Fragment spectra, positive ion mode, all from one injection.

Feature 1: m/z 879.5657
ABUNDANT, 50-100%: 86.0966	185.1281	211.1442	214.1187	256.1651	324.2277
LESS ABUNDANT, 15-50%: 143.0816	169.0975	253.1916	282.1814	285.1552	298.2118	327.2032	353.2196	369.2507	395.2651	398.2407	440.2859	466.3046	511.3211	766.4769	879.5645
Fragments with one fitting formula: 86.0966 C5H12N+. Commonly read as 86.0966 (leucine or isoleucine immonium), though other structures fit. No confident formula. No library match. Elutes at 9.9 min.

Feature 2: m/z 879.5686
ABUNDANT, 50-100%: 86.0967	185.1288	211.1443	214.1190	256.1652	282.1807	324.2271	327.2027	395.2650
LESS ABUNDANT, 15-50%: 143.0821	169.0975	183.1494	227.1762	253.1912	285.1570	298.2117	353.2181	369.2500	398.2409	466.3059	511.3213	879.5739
Fragments with one fitting formula: 86.0967 C5H12N+. Commonly read as 86.0967 (leucine or isoleucine immonium), though other structures fit. No confident formula. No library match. Elutes at 9.9 min.

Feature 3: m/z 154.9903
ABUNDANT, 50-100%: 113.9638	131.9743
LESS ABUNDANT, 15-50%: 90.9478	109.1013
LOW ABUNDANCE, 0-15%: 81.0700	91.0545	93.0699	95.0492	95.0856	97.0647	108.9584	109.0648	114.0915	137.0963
Reads as iron adduct ion (FeC4H7N2O+). (p = 0.92). Elutes at 9.9 min.

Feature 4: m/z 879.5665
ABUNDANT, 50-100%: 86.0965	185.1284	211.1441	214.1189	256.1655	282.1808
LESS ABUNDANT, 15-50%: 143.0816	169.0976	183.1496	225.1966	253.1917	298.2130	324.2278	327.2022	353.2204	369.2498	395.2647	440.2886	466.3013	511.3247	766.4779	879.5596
Fragments with one fitting formula: 86.0965 C5H12N+. Commonly read as 86.0965 (leucine or isoleucine immonium), though other structures fit. No confident formula. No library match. Elutes at 10.0 min.

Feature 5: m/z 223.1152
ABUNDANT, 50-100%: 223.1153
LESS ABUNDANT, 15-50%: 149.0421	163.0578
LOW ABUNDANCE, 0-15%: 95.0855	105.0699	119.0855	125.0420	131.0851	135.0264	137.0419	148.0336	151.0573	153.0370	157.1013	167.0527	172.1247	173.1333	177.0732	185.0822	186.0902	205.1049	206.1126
Losses from the precursor: C2H6O to 177.0732, C4H8 to 167.0527. Ion C13H19OS+, likely [M+H]+ of C13H18OS; structure open. (p = 0.75). Elutes at 10.0 min.

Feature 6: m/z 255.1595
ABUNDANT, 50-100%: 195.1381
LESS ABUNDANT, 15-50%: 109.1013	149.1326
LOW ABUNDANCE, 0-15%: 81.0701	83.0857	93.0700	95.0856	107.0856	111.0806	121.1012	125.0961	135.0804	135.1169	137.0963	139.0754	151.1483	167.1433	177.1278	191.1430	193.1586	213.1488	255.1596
Losses from the precursor: C2H4O2 to 195.1381, C6H10O4 to 109.1013. Main product ions: 195.1381 C12H19O2+, 149.1326 C11H17+, 109.1013 C8H13+. Ion C14H23O4+, likely [M+H]+ of C14H22O4; structure open. (p = 0.90). Elutes at 10.0 min.

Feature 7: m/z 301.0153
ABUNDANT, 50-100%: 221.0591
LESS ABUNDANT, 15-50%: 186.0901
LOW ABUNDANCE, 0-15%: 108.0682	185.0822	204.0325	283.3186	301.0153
Losses from the precursor: SO3 to 221.0591. Candidate ion formulas, none certain: C10H10ClN4O3S+ 0.27. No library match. Elutes at 10.0 min.

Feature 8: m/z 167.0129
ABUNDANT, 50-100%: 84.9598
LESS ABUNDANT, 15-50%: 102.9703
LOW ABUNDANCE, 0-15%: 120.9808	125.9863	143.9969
Likely inorganic or metal-containing ion. (p = 0.80). Elutes at 10.1 min.

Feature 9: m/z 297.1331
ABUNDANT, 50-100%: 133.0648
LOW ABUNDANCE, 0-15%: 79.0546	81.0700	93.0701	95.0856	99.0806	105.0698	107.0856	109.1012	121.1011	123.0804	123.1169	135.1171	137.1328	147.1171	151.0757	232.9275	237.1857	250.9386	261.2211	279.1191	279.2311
Main product ions: 133.0648 C9H9O+, 95.0856 C7H11+, 81.0700 C6H9+. Ion C15H21O6+, likely [M+H]+ of C15H20O6; structure open. (p = 0.73). Elutes at 10.1 min.

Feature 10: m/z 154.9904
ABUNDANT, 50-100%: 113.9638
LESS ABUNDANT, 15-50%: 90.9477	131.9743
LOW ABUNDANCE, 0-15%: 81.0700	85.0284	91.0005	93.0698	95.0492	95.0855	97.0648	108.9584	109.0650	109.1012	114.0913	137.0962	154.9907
Reads as iron adduct ion (FeC4H7N2O+). (p = 0.92). Elutes at 10.1 min.

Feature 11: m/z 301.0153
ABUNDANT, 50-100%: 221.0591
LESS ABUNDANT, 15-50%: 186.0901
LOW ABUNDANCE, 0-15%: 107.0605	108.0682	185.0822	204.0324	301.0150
Losses from the precursor: SO3 to 221.0591. Candidate ion formulas, none certain: C10H10ClN4O3S+ 0.27. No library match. Elutes at 10.1 min.

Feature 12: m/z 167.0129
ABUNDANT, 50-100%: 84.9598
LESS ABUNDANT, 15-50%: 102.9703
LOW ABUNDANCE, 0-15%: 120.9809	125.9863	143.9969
Likely inorganic or metal-containing ion. (p = 0.80). Elutes at 10.2 min.

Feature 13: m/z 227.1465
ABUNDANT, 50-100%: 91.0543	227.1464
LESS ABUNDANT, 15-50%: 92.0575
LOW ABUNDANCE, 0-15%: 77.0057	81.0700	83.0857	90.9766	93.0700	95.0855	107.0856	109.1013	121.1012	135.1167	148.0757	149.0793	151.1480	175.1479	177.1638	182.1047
Ion C13H23OS+, likely [M+H]+ of C13H22OS; structure open. A better scan would help confirm this. (p = 0.81). Elutes at 10.2 min.

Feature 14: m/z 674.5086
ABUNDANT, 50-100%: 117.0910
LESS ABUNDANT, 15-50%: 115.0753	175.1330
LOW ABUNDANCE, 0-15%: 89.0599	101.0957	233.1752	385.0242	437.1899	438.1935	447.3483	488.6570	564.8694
Tentatively PPG (11), CC(O)COC(C)COC(C)COC(C)COC(C)COC(C)COC(C)COC(C)COC(C)COC(C)COC(C)CO (C33H68O12, [M+NH4]+). (p = 0.69). Elutes at 10.2 min.
Structure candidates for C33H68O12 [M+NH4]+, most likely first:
  PPG (11), CC(O)COC(C)COC(C)COC(C)COC(C)COC(C)COC(C)COC(C)COC(C)COC(C)COC(C)CO 0.69
  something else 0.31

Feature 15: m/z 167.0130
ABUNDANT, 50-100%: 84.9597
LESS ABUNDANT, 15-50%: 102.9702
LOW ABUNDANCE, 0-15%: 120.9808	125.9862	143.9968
Likely inorganic or metal-containing ion. (p = 0.80). Elutes at 10.3 min.

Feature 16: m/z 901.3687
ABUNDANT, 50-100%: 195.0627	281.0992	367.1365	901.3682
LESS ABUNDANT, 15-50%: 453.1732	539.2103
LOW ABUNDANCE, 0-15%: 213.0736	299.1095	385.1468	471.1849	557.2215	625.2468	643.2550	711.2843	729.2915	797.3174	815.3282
Main product ions: 643.2550 C28H44NaO15+, 299.1095 C12H20NaO7+, 281.0992 C12H18NaO6+, 213.0736 C8H14NaO5+, 195.0627 C8H12NaO4+. Likely CC(O)CC(=O)OC(C)CC(=O)OC(C)CC(=O)OC(C)CC(=O)OC(C)CC(=O)OC(C)CC(=O)OC(C)CC(=O)OC(C)CC(=O)OC(C)CC(=O)OC(C)CC(=O)O (C40H62O21, [M+Na]+). (p = 0.77). Elutes at 10.5 min.
Structure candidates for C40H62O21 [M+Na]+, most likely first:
  CC(O)CC(=O)OC(C)CC(=O)OC(C)CC(=O)OC(C)CC(=O)OC(C)CC(=O)OC(C)CC(=O)OC(C)CC(=O)OC(C)CC(=O)OC(C)CC(=O)OC(C)CC(=O)O 0.77
  something else 0.23

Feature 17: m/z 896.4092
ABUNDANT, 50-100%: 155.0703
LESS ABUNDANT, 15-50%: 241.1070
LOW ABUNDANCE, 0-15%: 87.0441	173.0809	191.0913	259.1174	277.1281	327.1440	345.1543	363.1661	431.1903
Likely CC(O)CC(=O)OC(C)CC(=O)OC(C)CC(=O)OC(C)CC(=O)OC(C)CC(=O)OC(C)CC(=O)OC(C)CC(=O)OC(C)CC(=O)OC(C)CC(=O)OC(C)CC(=O)O (C40H62O21, [M+NH4]+). (p = 0.71). Elutes at 10.5 min.
Structure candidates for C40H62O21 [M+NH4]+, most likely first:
  CC(O)CC(=O)OC(C)CC(=O)OC(C)CC(=O)OC(C)CC(=O)OC(C)CC(=O)OC(C)CC(=O)OC(C)CC(=O)OC(C)CC(=O)OC(C)CC(=O)OC(C)CC(=O)O 0.71
  something else 0.29

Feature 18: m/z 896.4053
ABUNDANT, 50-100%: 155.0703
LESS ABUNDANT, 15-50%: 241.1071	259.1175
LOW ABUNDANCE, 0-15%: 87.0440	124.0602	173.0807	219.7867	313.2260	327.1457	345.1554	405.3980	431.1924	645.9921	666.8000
Likely CC(O)CC(=O)OC(C)CC(=O)OC(C)CC(=O)OC(C)CC(=O)OC(C)CC(=O)OC(C)CC(=O)OC(C)CC(=O)OC(C)CC(=O)OC(C)CC(=O)OC(C)CC(=O)O (C40H62O21, [M+NH4]+). (p = 0.71). Elutes at 10.5 min.
Structure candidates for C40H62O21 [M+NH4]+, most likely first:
  CC(O)CC(=O)OC(C)CC(=O)OC(C)CC(=O)OC(C)CC(=O)OC(C)CC(=O)OC(C)CC(=O)OC(C)CC(=O)OC(C)CC(=O)OC(C)CC(=O)OC(C)CC(=O)O 0.71
  something else 0.29

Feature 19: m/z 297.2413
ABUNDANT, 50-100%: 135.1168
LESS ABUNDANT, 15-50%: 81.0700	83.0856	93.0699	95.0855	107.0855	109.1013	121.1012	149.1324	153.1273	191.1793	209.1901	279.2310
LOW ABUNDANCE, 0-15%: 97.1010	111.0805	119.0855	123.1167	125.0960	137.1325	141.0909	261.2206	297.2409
Losses from the precursor: H2O to 279.2310. Composition C18H33O3+; not identified further. A better scan would help confirm this. (p = 0.90). Elutes at 10.6 min.

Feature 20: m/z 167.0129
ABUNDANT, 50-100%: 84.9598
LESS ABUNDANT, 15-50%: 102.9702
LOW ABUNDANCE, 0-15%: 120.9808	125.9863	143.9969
Likely inorganic or metal-containing ion. (p = 0.80). Elutes at 10.6 min.

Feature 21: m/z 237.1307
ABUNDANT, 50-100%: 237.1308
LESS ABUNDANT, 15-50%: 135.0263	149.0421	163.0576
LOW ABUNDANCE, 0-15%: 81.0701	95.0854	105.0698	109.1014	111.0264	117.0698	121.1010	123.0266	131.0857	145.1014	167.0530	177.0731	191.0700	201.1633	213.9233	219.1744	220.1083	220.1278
Ion C14H21OS+, likely [M+H]+ of C14H20OS; structure open. (p = 0.72). Elutes at 10.7 min.

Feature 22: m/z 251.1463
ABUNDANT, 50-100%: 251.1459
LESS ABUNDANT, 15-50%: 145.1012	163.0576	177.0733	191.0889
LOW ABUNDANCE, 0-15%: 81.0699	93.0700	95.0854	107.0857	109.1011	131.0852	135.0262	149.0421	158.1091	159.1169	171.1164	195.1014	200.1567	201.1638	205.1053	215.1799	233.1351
Losses from the precursor: H2O to 233.1351, C2H6O to 205.1053. Assigned ions: 191.0889 C12H15S+, 163.0576 C10H11S+. Ion C15H23OS+, likely [M+H]+ of C15H22OS; structure open. (p = 0.75). Elutes at 10.8 min.
